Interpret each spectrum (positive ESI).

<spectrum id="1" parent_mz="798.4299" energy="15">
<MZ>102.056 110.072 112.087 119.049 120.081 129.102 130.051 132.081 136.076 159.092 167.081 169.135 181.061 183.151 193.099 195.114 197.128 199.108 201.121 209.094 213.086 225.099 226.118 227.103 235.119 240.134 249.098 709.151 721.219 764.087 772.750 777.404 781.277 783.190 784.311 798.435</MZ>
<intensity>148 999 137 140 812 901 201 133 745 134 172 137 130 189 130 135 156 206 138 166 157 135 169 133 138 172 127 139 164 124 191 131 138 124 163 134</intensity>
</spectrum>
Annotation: Low-mass fragments fit 169.135 C9H17N2O+, 132.081 C9H10N+, 120.081 C8H10N+, 102.056 C4H8NO2+. Often a marker: 120.081 (phenylalanine immonium); isomers are possible. The spectrum may be mixed. Eluted at 621 s.

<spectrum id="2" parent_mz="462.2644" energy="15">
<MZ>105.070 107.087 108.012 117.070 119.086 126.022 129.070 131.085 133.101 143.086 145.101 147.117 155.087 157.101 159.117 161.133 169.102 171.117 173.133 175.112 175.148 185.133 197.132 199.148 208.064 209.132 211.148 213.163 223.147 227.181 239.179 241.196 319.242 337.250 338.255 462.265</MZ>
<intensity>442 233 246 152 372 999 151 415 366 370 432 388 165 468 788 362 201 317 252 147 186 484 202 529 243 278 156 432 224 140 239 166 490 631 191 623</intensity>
<ion>"C8H9+" "C8H11+" "C2H6NO2S+" "C9H9+" "C9H11+" "C2H8NO3S+" "C10H9+" "C10H11+" "C10H13+" "C11H11+" "C11H13+" "C11H15+" "C12H11+" "C12H13+" "C12H15+" "C12H17+" "C13H13+" "C13H15+" "C13H17+" "C12H15O+" "C13H19+" "C14H17+" "C15H17+" "C15H19+" "C7H14NO4S+" "C16H17+" "C16H19+" "C16H21+" "C17H19+" "C17H23+" "C18H23+" "C18H25+" "C24H31+" "" "" "precursor"</ion>
</spectrum>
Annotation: Ion formula probably C26H40NO4S+. Estimated probability 0.64. Eluted at 628 s.

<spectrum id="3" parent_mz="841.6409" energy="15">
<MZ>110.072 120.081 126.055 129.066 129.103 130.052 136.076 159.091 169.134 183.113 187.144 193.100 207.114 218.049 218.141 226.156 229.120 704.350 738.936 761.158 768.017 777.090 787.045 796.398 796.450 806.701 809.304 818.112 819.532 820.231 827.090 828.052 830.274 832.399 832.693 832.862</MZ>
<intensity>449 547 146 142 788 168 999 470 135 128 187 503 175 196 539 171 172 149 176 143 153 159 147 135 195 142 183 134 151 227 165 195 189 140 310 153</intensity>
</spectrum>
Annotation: Low-mass fragments fit 129.103 C6H13N2O+, 120.081 C8H10N+. Often a marker: 120.081 (phenylalanine immonium); isomers are possible. The spectrum may be mixed. Eluted at 641 s.

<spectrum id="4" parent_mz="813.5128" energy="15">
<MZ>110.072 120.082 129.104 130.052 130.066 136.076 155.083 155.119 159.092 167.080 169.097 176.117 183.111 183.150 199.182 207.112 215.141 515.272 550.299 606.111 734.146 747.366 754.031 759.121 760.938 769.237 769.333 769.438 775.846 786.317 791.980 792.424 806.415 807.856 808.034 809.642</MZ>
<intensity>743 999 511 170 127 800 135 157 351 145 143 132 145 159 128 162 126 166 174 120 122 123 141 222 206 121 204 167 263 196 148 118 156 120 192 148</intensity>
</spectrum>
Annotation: Low-mass fragments fit 130.066 C9H8N+, 120.082 C8H10N+. Often a marker: 120.082 (phenylalanine immonium); isomers are possible. The spectrum may be mixed. Eluted at 647 s.

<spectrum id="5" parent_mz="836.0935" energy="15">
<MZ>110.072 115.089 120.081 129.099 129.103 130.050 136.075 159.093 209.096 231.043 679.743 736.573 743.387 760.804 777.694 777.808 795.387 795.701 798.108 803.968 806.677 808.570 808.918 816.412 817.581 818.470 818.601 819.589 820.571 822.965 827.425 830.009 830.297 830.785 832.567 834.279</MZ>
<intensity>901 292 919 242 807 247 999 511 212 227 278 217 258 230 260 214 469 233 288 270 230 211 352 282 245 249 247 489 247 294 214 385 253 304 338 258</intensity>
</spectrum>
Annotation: Low-mass fragments fit 130.050 C5H8NO3+, 120.081 C8H10N+. Often a marker: 120.081 (phenylalanine immonium); isomers are possible. The spectrum may be mixed. Eluted at 647 s.

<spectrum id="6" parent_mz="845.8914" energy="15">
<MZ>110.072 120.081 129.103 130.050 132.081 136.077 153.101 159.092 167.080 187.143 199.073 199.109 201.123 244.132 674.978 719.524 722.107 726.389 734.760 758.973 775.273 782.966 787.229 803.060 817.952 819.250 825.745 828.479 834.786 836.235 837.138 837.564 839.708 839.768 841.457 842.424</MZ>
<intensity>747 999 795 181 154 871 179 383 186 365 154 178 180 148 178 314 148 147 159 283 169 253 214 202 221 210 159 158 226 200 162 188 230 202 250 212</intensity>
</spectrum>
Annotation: Low-mass fragments fit 136.077 C8H10NO+, 132.081 C9H10N+, 120.081 C8H10N+. Often a marker: 136.077 (tyrosine immonium), 120.081 (phenylalanine immonium); isomers are possible. The spectrum may be mixed. Eluted at 648 s.

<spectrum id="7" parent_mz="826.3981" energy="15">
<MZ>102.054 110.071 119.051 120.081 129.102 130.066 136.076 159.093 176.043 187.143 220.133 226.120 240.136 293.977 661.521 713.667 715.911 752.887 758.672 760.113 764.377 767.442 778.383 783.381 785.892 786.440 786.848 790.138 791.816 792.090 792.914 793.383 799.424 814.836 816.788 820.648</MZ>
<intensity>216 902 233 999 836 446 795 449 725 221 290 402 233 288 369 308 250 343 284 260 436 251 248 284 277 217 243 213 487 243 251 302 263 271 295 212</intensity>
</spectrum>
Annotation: Low-mass fragments fit 130.066 C9H8N+, 120.081 C8H10N+, 102.054 C4H8NO2+. Often a marker: 130.066 (indole methylene), 120.081 (phenylalanine immonium); isomers are possible. The spectrum may be mixed. Eluted at 659 s.

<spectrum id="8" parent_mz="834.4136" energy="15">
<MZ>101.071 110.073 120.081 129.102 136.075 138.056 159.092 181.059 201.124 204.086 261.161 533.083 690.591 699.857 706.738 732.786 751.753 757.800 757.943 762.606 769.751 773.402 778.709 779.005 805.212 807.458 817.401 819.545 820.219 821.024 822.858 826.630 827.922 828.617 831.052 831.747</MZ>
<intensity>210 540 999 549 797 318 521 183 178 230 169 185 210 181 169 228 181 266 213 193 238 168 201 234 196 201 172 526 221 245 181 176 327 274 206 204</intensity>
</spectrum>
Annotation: Low-mass fragments fit 120.081 C8H10N+, 101.071 C4H9N2O+. Often a marker: 120.081 (phenylalanine immonium); isomers are possible. The spectrum may be mixed. Eluted at 659 s.

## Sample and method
MS platform: Waters SYNAPT G2-S
